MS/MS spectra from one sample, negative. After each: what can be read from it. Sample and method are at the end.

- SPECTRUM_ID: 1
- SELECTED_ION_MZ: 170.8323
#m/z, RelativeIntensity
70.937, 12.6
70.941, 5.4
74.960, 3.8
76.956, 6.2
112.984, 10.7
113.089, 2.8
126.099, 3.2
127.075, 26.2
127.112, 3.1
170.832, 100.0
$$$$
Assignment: Likely inorganic or metal-containing ion. The spectrum may be mixed. It comes off at 1614 s. Collision energy 21.5.

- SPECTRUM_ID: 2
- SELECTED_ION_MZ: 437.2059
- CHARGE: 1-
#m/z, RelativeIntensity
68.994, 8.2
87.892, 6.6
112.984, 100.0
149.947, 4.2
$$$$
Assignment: Best ion formula, uncertain: C23H30N2NaO5-. This ion alone may not settle the call. It comes off at 1614 s. Collision energy 21.5.

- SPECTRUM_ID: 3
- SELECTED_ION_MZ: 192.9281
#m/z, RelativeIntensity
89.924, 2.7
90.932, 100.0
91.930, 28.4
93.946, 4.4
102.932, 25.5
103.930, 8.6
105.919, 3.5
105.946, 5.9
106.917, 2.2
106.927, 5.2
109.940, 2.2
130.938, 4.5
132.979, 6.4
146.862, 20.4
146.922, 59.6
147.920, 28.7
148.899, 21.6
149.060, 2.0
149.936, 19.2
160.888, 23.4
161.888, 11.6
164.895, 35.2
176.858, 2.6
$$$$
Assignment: Likely inorganic or metal-containing ion. It comes off at 1615 s. Collision energy 21.5.

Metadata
Organism: Solanum lycopersicum
Mass spectrometer: Thermo Q Exactive Plus Orbitrap
Study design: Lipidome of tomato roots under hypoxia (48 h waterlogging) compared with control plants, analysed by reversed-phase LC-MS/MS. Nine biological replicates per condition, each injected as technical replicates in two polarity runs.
Method: C30 reversed phase, negative mode
Extract: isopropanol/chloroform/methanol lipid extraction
Material: roots
Treatment: hypoxia (48 h waterlogging)
Strain: Moneymaker
Project: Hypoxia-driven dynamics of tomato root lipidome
